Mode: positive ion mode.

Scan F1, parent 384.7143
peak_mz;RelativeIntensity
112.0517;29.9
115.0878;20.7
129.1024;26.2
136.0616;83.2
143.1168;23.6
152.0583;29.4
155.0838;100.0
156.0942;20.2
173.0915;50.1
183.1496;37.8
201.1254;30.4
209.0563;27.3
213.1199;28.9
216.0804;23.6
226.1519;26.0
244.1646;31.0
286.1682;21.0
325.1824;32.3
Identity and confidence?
By mass alone: 129.1024 C6H13N2O+. tR 3.0 min.

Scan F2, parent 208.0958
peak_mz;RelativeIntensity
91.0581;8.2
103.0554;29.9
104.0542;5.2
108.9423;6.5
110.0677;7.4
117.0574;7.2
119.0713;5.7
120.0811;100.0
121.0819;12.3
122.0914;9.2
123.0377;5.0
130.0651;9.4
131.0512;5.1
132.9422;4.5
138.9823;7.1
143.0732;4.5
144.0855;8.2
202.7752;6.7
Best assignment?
By mass alone: 130.0651 C9H8N+, 120.0811 C8H10N+. Formula candidates: C11H14NO3+, score 0.42. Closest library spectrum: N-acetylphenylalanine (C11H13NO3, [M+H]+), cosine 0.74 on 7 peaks; too weak to name it. tR 3.7 min.

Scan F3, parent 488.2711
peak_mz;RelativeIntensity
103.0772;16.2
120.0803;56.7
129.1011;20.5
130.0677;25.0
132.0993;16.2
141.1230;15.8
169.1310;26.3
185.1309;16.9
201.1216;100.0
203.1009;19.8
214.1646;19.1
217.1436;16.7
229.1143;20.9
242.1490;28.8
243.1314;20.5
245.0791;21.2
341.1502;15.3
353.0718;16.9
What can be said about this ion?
By mass alone: 120.0803 C8H10N+. tR 3.8 min.

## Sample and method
Source: Homo sapiens
MS platform: maXis
Run details: treatment: culture in medium at set pH; clinical group: cystic fibrosis; dose: pH 5; material: cystic fibrosis sputum
Dataset: WinCF pH Experiment Dec 2015
MassIVE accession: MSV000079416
